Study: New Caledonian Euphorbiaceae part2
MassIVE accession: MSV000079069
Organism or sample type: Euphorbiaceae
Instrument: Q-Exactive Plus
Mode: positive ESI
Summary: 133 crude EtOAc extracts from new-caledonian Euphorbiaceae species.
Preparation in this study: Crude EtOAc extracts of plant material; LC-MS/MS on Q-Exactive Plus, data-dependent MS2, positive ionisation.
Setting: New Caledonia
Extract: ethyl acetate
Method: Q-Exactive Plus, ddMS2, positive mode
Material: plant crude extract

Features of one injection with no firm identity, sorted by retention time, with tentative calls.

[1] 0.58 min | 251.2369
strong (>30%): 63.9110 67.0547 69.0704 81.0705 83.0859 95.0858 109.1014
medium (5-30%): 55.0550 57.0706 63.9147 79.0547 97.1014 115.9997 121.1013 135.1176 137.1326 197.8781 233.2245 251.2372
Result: Small ions: 137.1326 C10H17+, 109.1014 C8H13+, 97.1014 C7H13+, 95.0858 C7H11+, 83.0859 C6H11+, 81.0705 C6H9+, 79.0547 C6H7+, 69.0704 C5H9+, 67.0547 C5H7+. No formula scored well. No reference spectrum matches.

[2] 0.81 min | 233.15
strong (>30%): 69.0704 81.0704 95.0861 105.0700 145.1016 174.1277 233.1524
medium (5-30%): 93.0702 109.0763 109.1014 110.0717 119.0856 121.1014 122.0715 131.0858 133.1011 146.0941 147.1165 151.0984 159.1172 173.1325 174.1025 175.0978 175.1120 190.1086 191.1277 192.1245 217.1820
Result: Small ions: 174.1025 C10H12N3+, 151.0984 C7H11N4+, 122.0715 C6H8N3+, 110.0717 C5H8N3+, 109.1014 C8H13+, 95.0861 C7H11+, 93.0702 C7H9+, 81.0704 C6H9+, 69.0704 C5H9+. No formula scored well. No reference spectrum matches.

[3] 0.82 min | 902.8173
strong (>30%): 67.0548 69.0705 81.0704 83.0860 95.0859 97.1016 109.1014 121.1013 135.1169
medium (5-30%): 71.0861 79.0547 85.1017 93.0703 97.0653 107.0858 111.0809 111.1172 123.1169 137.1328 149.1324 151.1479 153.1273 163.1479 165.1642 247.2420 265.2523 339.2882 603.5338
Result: Small ions: 165.1642 C12H21+, 163.1479 C12H19+, 153.1273 C10H17O+, 151.1479 C11H19+, 149.1324 C11H17+, 137.1328 C10H17+, 111.1172 C8H15+, 111.0809 C7H11O+, 109.1014 C8H13+, 107.0858 C8H11+, 97.1016 C7H13+, 97.0653 C6H9O+, 95.0859 C7H11+, 93.0703 C7H9+, 85.1017 C6H13+, 83.0860 C6H11+, 81.0704 C6H9+, 79.0547 C6H7+, 71.0861 C5H11+, 69.0705 C5H9+, 67.0548 C5H7+. No formula scored well. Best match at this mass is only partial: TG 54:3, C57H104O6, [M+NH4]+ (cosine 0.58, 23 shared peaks).

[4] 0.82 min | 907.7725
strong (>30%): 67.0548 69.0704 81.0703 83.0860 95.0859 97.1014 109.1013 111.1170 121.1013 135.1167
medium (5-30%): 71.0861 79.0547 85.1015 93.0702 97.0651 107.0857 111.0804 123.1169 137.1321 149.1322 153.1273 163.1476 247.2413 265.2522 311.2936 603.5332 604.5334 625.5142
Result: Small ions: 153.1273 C10H17O+, 149.1322 C11H17+, 111.1170 C8H15+, 111.0804 C7H11O+, 109.1013 C8H13+, 107.0857 C8H11+, 97.1014 C7H13+, 97.0651 C6H9O+, 95.0859 C7H11+, 93.0702 C7H9+, 85.1015 C6H13+, 83.0860 C6H11+, 81.0703 C6H9+, 79.0547 C6H7+, 71.0861 C5H11+, 69.0704 C5H9+, 67.0548 C5H7+. No formula scored well. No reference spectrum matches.

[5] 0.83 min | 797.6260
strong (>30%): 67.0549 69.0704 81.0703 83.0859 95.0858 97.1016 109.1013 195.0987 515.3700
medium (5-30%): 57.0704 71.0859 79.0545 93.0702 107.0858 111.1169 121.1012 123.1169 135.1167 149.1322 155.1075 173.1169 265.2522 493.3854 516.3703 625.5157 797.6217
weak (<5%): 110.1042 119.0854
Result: Small ions: 149.1322 C11H17+, 111.1169 C8H15+, 109.1013 C8H13+, 107.0858 C8H11+, 97.1016 C7H13+, 95.0858 C7H11+, 93.0702 C7H9+, 83.0859 C6H11+, 81.0703 C6H9+, 79.0545 C6H7+, 71.0859 C5H11+, 69.0704 C5H9+, 57.0704 C4H9+. No formula scored well. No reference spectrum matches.

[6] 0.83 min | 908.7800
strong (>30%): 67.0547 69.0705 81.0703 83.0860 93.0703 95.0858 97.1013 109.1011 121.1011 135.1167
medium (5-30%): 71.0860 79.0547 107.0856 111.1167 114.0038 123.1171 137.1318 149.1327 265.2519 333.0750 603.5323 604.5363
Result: Small ions: 149.1327 C11H17+, 111.1167 C8H15+, 109.1011 C8H13+, 107.0856 C8H11+, 97.1013 C7H13+, 95.0858 C7H11+, 93.0703 C7H9+, 83.0860 C6H11+, 81.0703 C6H9+, 79.0547 C6H7+, 71.0860 C5H11+, 69.0705 C5H9+, 67.0547 C5H7+. No formula scored well. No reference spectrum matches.

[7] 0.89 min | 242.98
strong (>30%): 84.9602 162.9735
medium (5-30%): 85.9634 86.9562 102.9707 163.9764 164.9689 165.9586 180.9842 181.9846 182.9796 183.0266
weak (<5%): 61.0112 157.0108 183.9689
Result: Reads as inorganic or metal-containing ion.

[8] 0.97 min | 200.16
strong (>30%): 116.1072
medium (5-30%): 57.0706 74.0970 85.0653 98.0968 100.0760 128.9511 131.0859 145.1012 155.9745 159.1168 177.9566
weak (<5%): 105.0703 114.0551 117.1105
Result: No formula scored well. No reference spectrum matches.

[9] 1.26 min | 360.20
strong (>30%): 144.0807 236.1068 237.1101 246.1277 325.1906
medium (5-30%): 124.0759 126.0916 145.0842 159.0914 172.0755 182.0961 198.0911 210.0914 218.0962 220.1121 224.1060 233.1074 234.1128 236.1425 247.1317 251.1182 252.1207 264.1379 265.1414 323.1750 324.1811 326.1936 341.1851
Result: Probably not a sample metabolite as such: calcium adduct ion, CaC15H34N3O2S+.

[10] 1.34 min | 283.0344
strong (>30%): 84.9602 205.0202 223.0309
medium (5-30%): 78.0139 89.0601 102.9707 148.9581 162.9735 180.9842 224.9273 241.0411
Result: Small ions: 89.0601 C4H9O2+. No formula scored well. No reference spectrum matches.

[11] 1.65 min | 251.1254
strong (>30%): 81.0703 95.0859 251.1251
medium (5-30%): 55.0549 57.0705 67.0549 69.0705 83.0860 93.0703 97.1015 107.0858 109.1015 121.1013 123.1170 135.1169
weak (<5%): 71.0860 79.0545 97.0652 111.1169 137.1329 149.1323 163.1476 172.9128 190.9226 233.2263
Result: Small ions: 149.1323 C11H17+, 137.1329 C10H17+, 111.1169 C8H15+, 109.1015 C8H13+, 107.0858 C8H11+, 97.1015 C7H13+, 97.0652 C6H9O+, 95.0859 C7H11+, 93.0703 C7H9+, 83.0860 C6H11+, 81.0703 C6H9+, 79.0545 C6H7+, 71.0860 C5H11+, 69.0705 C5H9+. No formula scored well. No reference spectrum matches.

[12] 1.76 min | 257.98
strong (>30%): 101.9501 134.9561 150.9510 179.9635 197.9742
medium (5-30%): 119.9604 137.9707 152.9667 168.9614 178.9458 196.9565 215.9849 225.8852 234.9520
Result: Reads as inorganic or metal-containing ion.

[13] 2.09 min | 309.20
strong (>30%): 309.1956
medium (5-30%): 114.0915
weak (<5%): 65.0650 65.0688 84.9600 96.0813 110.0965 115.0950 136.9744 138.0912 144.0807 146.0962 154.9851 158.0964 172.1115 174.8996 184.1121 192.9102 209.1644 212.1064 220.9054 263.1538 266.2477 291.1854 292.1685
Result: Small ions: 146.0962 C10H12N+, 138.0912 C8H12NO+, 114.0915 C6H12NO+, 110.0965 C7H12N+, 96.0813 C6H10N+. No formula scored well. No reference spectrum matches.

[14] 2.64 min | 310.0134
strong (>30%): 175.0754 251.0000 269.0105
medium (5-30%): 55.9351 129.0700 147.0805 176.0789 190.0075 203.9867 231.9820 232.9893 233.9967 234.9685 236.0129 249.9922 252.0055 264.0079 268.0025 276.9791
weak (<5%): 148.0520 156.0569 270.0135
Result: No formula scored well. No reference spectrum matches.

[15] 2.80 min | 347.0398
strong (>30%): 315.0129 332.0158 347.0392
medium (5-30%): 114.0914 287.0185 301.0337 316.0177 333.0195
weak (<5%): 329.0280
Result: Small ions: 114.0914 C6H12NO+. No formula scored well. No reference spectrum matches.
